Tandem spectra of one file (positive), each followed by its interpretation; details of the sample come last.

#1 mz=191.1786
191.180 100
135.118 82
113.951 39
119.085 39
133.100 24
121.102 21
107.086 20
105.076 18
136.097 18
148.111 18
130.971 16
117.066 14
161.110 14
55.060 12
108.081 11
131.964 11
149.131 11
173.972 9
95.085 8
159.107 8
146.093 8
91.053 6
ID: Best ion formula, uncertain: C14H23+. Estimated probability 0.78. tR 0.9 min.
Fragment ions: 91.053 C7H7+; 95.085 C7H11+ loss of C7H12; 107.086 C8H11+ loss of C6H12; 119.085 C9H11+ loss of C5H12; 121.102 C9H13+ loss of C5H10; 133.100 C10H13+ loss of C4H10; 135.118 C10H15+ loss of C4H8; 191.180 precursor

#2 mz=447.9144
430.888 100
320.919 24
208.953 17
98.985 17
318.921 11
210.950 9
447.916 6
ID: Likely inorganic or metal-containing ion. Estimated probability 0.80. tR 0.9 min.

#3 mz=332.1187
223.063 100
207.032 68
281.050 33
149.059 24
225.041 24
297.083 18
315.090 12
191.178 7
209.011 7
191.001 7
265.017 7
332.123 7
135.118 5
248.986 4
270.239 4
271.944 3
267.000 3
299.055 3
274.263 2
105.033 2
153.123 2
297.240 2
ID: Likely siloxane background ion. Estimated probability 0.95. tR 0.9 min.

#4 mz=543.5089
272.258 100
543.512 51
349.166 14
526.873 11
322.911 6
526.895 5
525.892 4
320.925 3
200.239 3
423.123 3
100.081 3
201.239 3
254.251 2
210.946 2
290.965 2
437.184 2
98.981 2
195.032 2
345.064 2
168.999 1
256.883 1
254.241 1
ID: Best ion formula, uncertain: C32H67N2O4+. Estimated probability 0.51. tR 0.9 min.
Fragment ions: 272.258 C16H34NO2+; 543.512 precursor

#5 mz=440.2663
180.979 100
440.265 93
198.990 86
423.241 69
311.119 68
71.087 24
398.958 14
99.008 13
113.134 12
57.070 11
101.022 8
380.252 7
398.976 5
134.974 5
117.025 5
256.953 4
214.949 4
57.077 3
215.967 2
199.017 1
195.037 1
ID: Likely Docusate, CCCCC(CC)COC(=O)CC(C(=O)OCC(CC)CCCC)S(=O)(=O)O (C20H38O7S, [M+NH4]+). Class: Fatty Acyls. Estimated probability 0.77. tR 1.0 min.
Fragment ions: 57.070 C4H9+ (*CCCC); 71.087 C5H11+; 99.008 C4H3O3+; 134.974 C3H3O4S+; 180.979 C4H5O6S+; 198.990 C4H7O7S+; 311.119 C12H23O7S+; 423.241 C20H39O7S+ loss of NH3; 440.265 precursor
Ranked candidates for C20H38O7S [M+NH4]+: Docusate, CCCCC(CC)COC(=O)CC(C(=O)OCC(CC)CCCC)S(=O)(=O)O: 0.77; 1,4-dioctoxy-1,4-dioxobutane-2-sulfonic acid, CCCCCCCCOC(=O)CC(C(=O)OCCCCCCCC)S(=O)(=O)O: 0.04; other: 0.19

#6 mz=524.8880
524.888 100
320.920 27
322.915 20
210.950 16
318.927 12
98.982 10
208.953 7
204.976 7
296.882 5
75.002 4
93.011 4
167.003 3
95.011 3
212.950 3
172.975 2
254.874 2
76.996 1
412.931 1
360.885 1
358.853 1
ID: Likely inorganic or metal-containing ion. Estimated probability 0.80. tR 1.0 min.

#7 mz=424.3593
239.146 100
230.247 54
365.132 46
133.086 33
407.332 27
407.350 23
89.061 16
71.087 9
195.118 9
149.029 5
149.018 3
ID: Composition C22H50NO6+; not identified further. A better scan would help confirm this. tR 1.0 min.

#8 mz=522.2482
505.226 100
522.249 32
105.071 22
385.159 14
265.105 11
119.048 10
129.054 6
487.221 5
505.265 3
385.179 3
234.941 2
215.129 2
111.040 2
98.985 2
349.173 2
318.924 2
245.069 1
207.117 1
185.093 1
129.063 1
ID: Neutral losses: NH3 to 505.226. Small ions: 105.071 C8H9+. Formula: undetermined. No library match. tR 1.0 min.

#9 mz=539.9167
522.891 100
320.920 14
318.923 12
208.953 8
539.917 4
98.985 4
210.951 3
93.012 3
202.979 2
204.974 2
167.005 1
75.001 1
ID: Likely inorganic or metal-containing ion. Estimated probability 0.80. tR 1.0 min.

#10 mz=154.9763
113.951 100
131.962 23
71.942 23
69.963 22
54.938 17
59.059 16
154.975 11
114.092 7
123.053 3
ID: Likely inorganic or metal-containing ion. Estimated probability 0.80. tR 1.0 min.

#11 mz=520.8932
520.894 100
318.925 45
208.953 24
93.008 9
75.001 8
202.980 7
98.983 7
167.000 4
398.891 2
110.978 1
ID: Likely inorganic or metal-containing ion. Estimated probability 0.80. tR 1.1 min.

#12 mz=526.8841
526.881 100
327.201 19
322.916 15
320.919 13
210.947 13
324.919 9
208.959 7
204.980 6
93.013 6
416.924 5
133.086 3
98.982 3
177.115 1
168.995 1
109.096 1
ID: Likely inorganic or metal-containing ion. Estimated probability 0.80. tR 1.1 min.

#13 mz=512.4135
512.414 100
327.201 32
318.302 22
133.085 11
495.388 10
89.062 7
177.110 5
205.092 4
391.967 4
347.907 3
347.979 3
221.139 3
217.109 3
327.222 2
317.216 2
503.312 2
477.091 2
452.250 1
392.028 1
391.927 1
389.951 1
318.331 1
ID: Composition C26H58NO8+; not identified further. Class: Organooxygen compounds. A better scan would help confirm this. Estimated probability 0.91. tR 1.1 min.
Fragment ions: 133.085 C6H13O3+; 221.139 C10H21O5+; 318.302 C18H40NO3+; 327.201 C14H31O8+; 495.388 C26H55O8+ loss of NH3; 512.414 precursor

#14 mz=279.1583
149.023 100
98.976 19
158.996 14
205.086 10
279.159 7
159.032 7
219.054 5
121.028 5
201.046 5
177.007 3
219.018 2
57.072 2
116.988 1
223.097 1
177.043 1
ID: Probably not a sample metabolite as such: calcium adduct ion, CaC10H27N2O4+. Estimated probability 0.73. tR 1.2 min.

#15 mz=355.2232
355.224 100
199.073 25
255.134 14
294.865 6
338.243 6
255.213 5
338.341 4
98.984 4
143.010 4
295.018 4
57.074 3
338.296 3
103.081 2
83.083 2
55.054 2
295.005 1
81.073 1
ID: Composition C16H36O6P+; not identified further. A better scan would help confirm this. tR 1.2 min.

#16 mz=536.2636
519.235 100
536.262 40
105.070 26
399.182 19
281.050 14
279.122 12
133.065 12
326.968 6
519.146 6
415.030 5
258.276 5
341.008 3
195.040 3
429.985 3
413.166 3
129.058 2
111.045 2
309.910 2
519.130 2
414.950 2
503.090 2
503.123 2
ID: Neutral losses: NH3 to 519.235. Small ions: 105.070 C8H9+. Formula: undetermined. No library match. tR 1.2 min.

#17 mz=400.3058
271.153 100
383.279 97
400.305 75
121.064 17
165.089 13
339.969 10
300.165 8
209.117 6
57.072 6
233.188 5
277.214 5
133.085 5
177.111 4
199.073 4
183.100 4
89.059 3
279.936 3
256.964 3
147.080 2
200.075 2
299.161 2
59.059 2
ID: [M+NH4]+ of C22H38O5; best candidate, uncertain: Triton X-45(n=4), CC(C)(C)CC(C)(C)c1ccc(OCCOCCOCCOCCO)cc1. Class: Benzene and substituted derivatives. Estimated probability 0.69. tR 1.3 min.
Fragment ions: 121.064 C8H9O+; 209.117 C12H17O3+; 271.153 C14H23O5+; 383.279 C22H39O5+ loss of NH3; 400.305 precursor
Ranked candidates for C22H38O5 [M+NH4]+: Triton X-45(n=4), CC(C)(C)CC(C)(C)c1ccc(OCCOCCOCCOCCO)cc1: 0.69; CCCCCC(C)(C)c1ccc(OCCOCCOCCOCCO)cc1: 0.03; other: 0.28

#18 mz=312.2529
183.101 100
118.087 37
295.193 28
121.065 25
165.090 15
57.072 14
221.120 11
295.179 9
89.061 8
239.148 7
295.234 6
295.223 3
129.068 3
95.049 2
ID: Tentative formulas, best first: C18H34NO3+ (score 0.82, explains 48%). Assuming C18H34NO3+: assigned ions: 183.101 C10H15O3+, 121.065 C8H9O+, 118.087 C5H12NO2+. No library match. tR 1.3 min.

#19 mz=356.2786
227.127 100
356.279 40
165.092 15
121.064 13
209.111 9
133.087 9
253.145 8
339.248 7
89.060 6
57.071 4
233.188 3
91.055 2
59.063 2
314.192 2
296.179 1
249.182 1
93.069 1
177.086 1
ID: Likely CC(C)(C)CC(C)(C)c1ccc(OCCOCCOCCO)cc1 (C20H34O4, [M+NH4]+). Estimated probability 0.74. tR 1.3 min.
Fragment ions: 57.071 C4H9+ (*C(C)(C)C); 121.064 C8H9O+; 165.092 C10H13O2+; 227.127 C12H19O4+ (*c1ccc(OCCOCCOCCO)cc1); 356.279 precursor
Ranked candidates for C20H34O4 [M+NH4]+: CC(C)(C)CC(C)(C)c1ccc(OCCOCCOCCO)cc1: 0.74; other: 0.26

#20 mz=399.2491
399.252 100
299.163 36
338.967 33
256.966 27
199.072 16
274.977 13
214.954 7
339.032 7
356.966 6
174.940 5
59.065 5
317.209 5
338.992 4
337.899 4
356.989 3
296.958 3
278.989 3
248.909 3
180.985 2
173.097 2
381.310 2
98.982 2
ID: Tri(butoxyethyl)phosphate, CCCCOCCOP(=O)(OCCOCCCC)OCCOCCCC or a close isomer (C18H39O7P, [M+H]+). tR 1.3 min.

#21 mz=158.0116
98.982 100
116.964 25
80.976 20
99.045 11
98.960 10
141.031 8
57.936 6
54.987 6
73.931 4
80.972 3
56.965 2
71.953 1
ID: Likely inorganic or metal-containing ion. Estimated probability 0.80. tR 1.4 min.

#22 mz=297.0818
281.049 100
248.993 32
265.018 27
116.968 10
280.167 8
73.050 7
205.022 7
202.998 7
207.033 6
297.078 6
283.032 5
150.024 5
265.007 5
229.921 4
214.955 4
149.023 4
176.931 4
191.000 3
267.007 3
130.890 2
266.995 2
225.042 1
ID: Likely siloxane background ion. Estimated probability 0.95. tR 1.4 min.

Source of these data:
Run type: standard
Method: positive ion mode
Material: lipid standards
Data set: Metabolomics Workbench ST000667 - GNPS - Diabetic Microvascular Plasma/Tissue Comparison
